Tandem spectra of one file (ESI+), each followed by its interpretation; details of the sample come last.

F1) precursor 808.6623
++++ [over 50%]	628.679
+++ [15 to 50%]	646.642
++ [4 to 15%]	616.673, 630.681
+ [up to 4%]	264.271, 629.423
Ion formula C48H90NO8+; adduct and structure open. This scan alone may not settle the call. RT = 3627 s

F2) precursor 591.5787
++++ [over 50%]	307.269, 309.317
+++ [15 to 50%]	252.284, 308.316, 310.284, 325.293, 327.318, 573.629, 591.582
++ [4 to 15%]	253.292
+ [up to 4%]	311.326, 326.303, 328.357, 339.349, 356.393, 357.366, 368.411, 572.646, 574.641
Ion formula C38H75N2O2+; adduct and structure open. This scan alone may not settle the call. Much of the strong signal is not assigned to this ion. RT = 3646 s

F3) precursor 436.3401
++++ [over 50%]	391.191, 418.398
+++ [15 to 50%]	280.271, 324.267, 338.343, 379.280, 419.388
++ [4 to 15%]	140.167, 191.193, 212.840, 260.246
Ion formula probably C26H46NO4+. Much of the strong signal is not assigned to this ion. RT = 3652 s

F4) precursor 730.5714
++++ [over 50%]	392.261
+++ [15 to 50%]	339.260, 364.295 [C23H40O3+•]
++ [4 to 15%]	712.629
+ [up to 4%]	367.266, 420.230
Ion formula C41H81NO7P+; adduct and structure open. This scan alone may not settle the call. Estimated probability 0.97. RT = 3653 s

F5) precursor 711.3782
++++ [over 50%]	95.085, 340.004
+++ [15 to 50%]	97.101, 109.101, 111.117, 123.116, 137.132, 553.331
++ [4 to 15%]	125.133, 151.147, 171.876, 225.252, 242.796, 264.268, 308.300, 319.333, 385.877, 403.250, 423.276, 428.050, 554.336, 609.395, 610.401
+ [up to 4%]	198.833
Small ions: 151.147 C11H19+, 137.132 C10H17+, 125.133 C9H17+, 123.116 C9H15+, 111.117 C8H15+, 109.101 C8H13+, 97.101 C7H13+, 95.085 C7H11+. RT = 3653 s

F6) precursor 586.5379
++++ [over 50%]	313.273 [C19H37O3+]
++ [4 to 15%]	117.071 [C9H9+], 202.765, 254.247 [C16H32NO+], 270.713, 311.271, 320.294 [C21H38NO+], 357.188, 377.774, 379.408, 422.020, 532.616, 551.497
Ion formula probably C35H72NO5+. RT = 3654 s

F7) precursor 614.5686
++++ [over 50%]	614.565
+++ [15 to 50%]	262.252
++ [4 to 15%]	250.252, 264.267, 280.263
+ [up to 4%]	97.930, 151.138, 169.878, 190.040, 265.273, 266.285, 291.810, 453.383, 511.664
Tentative formulas, best first: C37H76NO5+ 0.88. If C37H76NO5+: assigned ions: 280.263 C18H34NO+, 266.285 C18H36N+, 264.267 C18H34N+, 262.252 C18H32N+, 250.252 C17H32N+. RT = 3659 s

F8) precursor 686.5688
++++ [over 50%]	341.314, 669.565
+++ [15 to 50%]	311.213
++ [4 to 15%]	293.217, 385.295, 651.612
Ion formula C43H76NO5+; adduct and structure open. This scan alone may not settle the call. Much of the strong signal is not assigned to this ion. RT = 3660 s

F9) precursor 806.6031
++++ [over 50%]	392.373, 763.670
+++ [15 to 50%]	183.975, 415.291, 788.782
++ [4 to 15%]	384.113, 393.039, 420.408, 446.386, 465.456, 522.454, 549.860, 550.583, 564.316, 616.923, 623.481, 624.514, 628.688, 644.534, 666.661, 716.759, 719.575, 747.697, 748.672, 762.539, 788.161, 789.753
Ion formula probably C47H85NO7P+. RT = 3662 s

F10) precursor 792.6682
++++ [over 50%]	613.654
+++ [15 to 50%]	264.232 [C17H30NO+], 265.242, 612.740, 631.647
++ [4 to 15%]	615.685, 630.697
+ [up to 4%]	601.637, 614.635
A weak lead: HexCer 42:2;O2, C48H91NO8, [M+H-H2O]+. This scan alone may not settle the call. Estimated probability 0.65. RT = 3666 s

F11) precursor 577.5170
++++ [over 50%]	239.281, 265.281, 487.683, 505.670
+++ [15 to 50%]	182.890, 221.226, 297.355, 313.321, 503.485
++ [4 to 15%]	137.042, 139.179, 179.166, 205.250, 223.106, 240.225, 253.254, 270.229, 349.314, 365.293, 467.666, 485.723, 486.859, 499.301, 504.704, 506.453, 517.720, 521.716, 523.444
Ion formula C37H69O4+; adduct and structure open. This scan alone may not settle the call. RT = 3671 s

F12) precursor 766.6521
++++ [over 50%]	586.607
+++ [15 to 50%]	264.222, 604.590 [C44H76+•]
++ [4 to 15%]	588.642 [C41H82N+]
+ [up to 4%]	574.746
Likely formula C46H89NO8 ([M+H-H2O]+, ion C46H88NO7+). This scan alone may not settle the call. Estimated probability 0.92. RT = 3673 s

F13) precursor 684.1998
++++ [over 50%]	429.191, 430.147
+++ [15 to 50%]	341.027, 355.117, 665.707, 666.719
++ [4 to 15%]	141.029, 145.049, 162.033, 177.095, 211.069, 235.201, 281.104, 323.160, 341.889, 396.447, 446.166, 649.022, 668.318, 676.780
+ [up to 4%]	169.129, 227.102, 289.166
Likely siloxane background ion. This scan alone may not settle the call. Estimated probability 0.93. RT = 3674 s

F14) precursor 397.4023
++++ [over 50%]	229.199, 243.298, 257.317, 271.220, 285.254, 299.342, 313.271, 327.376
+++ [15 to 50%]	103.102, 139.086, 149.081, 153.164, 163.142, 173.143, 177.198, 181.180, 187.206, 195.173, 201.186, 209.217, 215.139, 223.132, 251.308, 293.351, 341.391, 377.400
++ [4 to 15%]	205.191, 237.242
Ion formula probably C26H53O2+. Much of the strong signal is not assigned to this ion. RT = 3675 s

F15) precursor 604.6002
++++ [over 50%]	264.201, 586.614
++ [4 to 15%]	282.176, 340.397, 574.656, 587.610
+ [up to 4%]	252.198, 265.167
Ion formula C40H78NO2+; adduct and structure open. This scan alone may not settle the call. Much of the strong signal is not assigned to this ion. RT = 3677 s

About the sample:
Organism or sample type: Mus musculus
Mass spectrometer: LTQ Orbitrap Velos
Preparation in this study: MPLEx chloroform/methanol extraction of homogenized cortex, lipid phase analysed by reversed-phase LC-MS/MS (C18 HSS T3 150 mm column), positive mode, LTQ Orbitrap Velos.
Strain: C57BL/6J
Extract: MPLEx chloroform/methanol, lipid phase
Time: 4 days
Treatment: mock (PBS)
Method: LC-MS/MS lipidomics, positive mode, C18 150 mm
Material: brain cortex
Study: Mouse cortex lipidome response to West Nile Virus
